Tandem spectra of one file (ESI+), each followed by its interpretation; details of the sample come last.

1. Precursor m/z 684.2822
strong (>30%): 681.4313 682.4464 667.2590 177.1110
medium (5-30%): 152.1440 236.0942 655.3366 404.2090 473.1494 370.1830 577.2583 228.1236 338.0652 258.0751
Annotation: Mass differences fit NH3 to 667.2590. By mass alone: 152.1440 C10H18N+. No formula scored well. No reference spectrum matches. Observed at 4.4 min.

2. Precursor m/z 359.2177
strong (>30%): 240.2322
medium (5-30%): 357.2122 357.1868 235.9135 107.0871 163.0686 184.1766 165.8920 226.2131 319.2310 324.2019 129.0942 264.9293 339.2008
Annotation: Ion formula probably C20H32NaO4+. This ion alone may not settle the call. Much of the strong signal is not assigned to this ion. Observed at 4.5 min.

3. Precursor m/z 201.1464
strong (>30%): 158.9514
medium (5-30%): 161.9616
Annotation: The ion is C11H21O3+. This scan alone may not settle the call. Observed at 4.3 min.

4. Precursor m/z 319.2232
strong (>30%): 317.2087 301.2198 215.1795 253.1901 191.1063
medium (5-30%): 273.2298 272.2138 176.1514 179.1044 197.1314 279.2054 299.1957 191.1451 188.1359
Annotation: Ion formula probably C20H31O3+. This scan alone may not settle the call. Much of the strong signal is not assigned to this ion. Observed at 4.5 min.

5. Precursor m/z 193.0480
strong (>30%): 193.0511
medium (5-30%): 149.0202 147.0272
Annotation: The ion is C10H9O4+. This scan alone may not settle the call. Observed at 4.1 min.

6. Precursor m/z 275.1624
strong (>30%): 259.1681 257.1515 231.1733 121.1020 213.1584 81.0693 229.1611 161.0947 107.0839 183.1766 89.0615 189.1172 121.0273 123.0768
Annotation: Ion formula probably C17H23O3+. This scan alone may not settle the call. Observed at 4.3 min.

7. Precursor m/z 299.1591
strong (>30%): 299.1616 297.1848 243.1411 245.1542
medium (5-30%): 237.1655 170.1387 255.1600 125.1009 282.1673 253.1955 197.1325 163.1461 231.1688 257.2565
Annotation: The ion is C17H24NaO3+. This ion alone may not settle the call. Much of the strong signal is not assigned to this ion. Observed at 4.3 min.

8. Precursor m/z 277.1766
strong (>30%): 277.1797 [C17H25O3+ (precursor)]
medium (5-30%): 231.1738 [C16H23O+ (CH2O2 lost)] 123.0779
weak (<5%): 109.0661 [C7H9O+] 97.0644 [C6H9O+] 213.1607 121.1015 [C9H13+] 232.1724 109.0989 167.1094 139.1099 [C9H15O+] 223.1492 [C17H19+ (3 H2O lost)] 176.1534 227.1271
Annotation: Ion formula probably C17H25O3+. Estimated probability 0.80. Observed at 4.3 min.

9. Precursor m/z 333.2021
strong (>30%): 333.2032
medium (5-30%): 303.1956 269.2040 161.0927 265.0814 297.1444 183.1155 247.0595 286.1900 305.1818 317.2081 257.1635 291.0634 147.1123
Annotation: The ion is C20H29O4+. This scan alone may not settle the call. Observed at 4.4 min.

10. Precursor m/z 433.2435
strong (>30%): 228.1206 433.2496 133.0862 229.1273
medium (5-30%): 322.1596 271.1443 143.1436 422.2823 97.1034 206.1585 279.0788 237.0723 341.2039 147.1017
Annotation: The ion is C21H37O9+. This scan alone may not settle the call. Much of the strong signal is not assigned to this ion. Observed at 4.3 min.

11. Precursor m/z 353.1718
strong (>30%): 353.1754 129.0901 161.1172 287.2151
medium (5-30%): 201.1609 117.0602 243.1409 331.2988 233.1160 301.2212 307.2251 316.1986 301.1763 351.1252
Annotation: The ion is C20H26NaO4+. This ion alone may not settle the call. Observed at 4.4 min.

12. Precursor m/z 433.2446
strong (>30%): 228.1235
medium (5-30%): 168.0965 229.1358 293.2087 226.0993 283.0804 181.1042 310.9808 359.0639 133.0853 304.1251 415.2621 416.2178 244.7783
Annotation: Mass differences fit NH3 to 416.2178. Tentative formulas, best first: C22H33N4O5+ (56% of fragment height). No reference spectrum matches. Observed at 3.9 min.

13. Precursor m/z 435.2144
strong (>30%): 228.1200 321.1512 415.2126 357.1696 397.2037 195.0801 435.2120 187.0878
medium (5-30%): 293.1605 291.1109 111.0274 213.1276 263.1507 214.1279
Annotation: The ion is C24H32FO6+. This scan alone may not settle the call. Much of the strong signal is not assigned to this ion. Observed at 4.2 min.

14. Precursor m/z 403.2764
strong (>30%): 270.2449 [C16H32NO2+]
medium (5-30%): 271.2484
weak (<5%): 226.2192
Annotation: Ion formula probably C20H39N2O6+. Estimated probability 0.52. Observed at 4.5 min.
Structure candidates for C20H38N2O6 [M+H]+, most likely first: CCCCCCCCCCCC(=O)N(CCO)CCN(CC(=O)O)CC(=O)O, p=43% | not listed, p=57%

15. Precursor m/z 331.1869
strong (>30%): 331.1913 [C20H27O4+ (precursor)]
medium (5-30%): 203.1064 [C13H15O2+] 313.1802 [C20H25O3+ (H2O lost)] 215.1045 [C14H15O2+] 285.1799
weak (<5%): 227.1445 [C16H19O+] 198.1004 315.1939 204.1140 267.1731 [C19H23O+ (CH2O2 + H2O lost)] 295.1760 89.0658 145.0634 [C10H9O+] 188.0842
Annotation: Ion formula probably C20H27O4+. Estimated probability 0.55. Observed at 4.3 min.

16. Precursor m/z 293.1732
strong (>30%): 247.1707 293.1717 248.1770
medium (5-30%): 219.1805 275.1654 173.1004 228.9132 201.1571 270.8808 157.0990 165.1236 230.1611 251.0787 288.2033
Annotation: The ion is C17H25O4+. This scan alone may not settle the call. Much of the strong signal is not assigned to this ion. Observed at 3.9 min.

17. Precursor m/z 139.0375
strong (>30%): 139.0384 [C7H7O3+ (precursor)]
medium (5-30%): 95.0494 [C6H7O+ (CO2 lost)] 121.0272 [C7H5O2+ (H2O lost)]
weak (<5%): 136.0717
Annotation: Ion C7H7O3+, likely [M+H]+ of C7H6O3; structure open. Estimated probability 0.86. Observed at 4.2 min.

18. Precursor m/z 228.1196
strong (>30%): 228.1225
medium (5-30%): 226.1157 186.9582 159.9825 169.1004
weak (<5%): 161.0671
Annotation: The ion is C9H19NNaO4+. This ion alone may not settle the call. Observed at 3.9 min.

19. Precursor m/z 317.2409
strong (>30%): 317.2454 [C16H33N2O4+ (precursor)] 198.1849 [C12H24NO+]
medium (5-30%): 199.1874 271.2092 315.1621 228.1194
weak (<5%): 117.1052 233.1115 196.0894 299.1575 139.1111 [C9H15O+] 242.2040 273.1568 107.0866 [C8H11+]
Annotation: Tentatively 2-[2-(decanoylamino)ethyl-(2-hydroxyethyl)amino]acetic acid, CCCCCCCCCC(=O)NCCN(CCO)CC(=O)O (C16H32N2O4, [M+H]+). This scan alone may not settle the call. Estimated probability 0.69. Observed at 3.9 min.
Structure candidates for C16H32N2O4 [M+H]+, most likely first: 2-[2-(decanoylamino)ethyl-(2-hydroxyethyl)amino]acetic acid, CCCCCCCCCC(=O)NCCN(CCO)CC(=O)O, p=69% | not listed, p=31%

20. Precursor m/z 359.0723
strong (>30%): 193.0503 [C10H9O4+]
medium (5-30%): 359.0722 [C18H15O8+ (precursor)] 149.0231 [C8H5O3+] 194.0503
weak (<5%): 341.0623 343.1941 322.2085 175.0715 202.0744 229.0676 299.2032 269.0484 342.0710 314.0677
Annotation: Ion formula probably C18H15O8+. Estimated probability 0.73. Observed at 4.1 min.

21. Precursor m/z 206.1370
strong (>30%): 206.1396 [C9H20NO4+ (precursor)]
medium (5-30%): 188.1297 [C9H18NO3+ (H2O lost)]
weak (<5%): 171.1181 162.1082 80.9473 128.9795 102.0549 [C4H8NO2+]
Annotation: [M+H]+ of C9H19NO4; a weak lead is Dexpanthenol, CC(C)(CO)C(O)C(=O)NCCCO or something close to it. Estimated probability 0.53. Observed at 4.4 min.
Structure candidates for C9H19NO4 [M+H]+, most likely first: Dexpanthenol, CC(C)(CO)C(O)C(=O)NCCCO, p=49% | not listed, p=51%

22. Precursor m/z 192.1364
strong (>30%): 192.1374 [C12H18NO+ (precursor)]
medium (5-30%): 119.0506 [C8H7O+ (C4H11N lost)] 127.1108 [C8H15O+ (C4H3N lost)] 187.9648
weak (<5%): 174.9498
Annotation: Ion formula probably C12H18NO+. Estimated probability 0.52. Observed at 4.2 min.

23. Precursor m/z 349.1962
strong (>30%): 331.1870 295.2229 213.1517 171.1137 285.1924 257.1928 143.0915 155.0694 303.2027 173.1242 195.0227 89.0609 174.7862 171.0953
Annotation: Ion formula probably C20H29O5+. This scan alone may not settle the call. Much of the strong signal is not assigned to this ion. Observed at 4.2 min.

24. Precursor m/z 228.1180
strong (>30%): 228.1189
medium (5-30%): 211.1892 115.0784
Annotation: Ion formula probably C9H19NNaO4+. This ion alone may not settle the call. Observed at 4.3 min.

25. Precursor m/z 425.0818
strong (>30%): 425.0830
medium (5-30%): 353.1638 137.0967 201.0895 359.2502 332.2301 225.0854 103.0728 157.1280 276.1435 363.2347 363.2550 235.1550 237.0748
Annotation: The ion is C20H18NaO9+. This ion alone may not settle the call. Observed at 4.2 min.

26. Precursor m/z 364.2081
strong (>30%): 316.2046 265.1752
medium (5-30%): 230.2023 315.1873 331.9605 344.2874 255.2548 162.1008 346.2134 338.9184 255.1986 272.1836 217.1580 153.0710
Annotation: Ion formula probably C20H30NO5+. This scan alone may not settle the call. Much of the strong signal is not assigned to this ion. Observed at 4.2 min.

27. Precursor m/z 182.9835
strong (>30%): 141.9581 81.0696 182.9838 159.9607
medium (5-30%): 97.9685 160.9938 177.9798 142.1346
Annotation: Reads as inorganic or metal-containing ion. This scan alone may not settle the call. Estimated probability 0.64. Observed at 4.3 min.

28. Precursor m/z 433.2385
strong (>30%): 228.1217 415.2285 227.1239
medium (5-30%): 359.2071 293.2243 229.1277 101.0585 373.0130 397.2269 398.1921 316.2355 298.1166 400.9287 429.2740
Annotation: The ion is C21H37O9+. This scan alone may not settle the call. Much of the strong signal is not assigned to this ion. Observed at 4.3 min.

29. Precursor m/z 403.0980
strong (>30%): 193.0499 [C10H9O4+] 385.0926 [C20H17O8+ (H2O lost)] 237.0747 [C12H13O5+] 341.0655 [C18H13O7+ (C2H6O2 lost)]
medium (5-30%): 359.0759 [C18H15O8+ (C2H4O lost)] 386.0986 194.0476 238.0819
weak (<5%): 387.0978 297.0370 [C16H9O6+] 186.0275 283.1731 228.1163 360.0771
Annotation: Ion C20H19O9+, likely [M+H]+ of C20H18O9; structure open. This scan alone may not settle the call. Estimated probability 0.79. Observed at 4.2 min.
Structure candidates for C20H18O9 [M+H]+, most likely first: O=C(O)c1ccc(C(=O)OCCOC(=O)c2ccc(C(=O)OCCO)cc2)cc1, p=40% | not listed, p=60%

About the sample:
MS platform: maXis
Study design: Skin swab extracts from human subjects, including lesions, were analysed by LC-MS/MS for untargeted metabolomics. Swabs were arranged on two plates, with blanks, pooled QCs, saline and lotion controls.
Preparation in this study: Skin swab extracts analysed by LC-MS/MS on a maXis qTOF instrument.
Run type: pooled QC
Project: skin swabs
Keywords: skin swabs, lesions
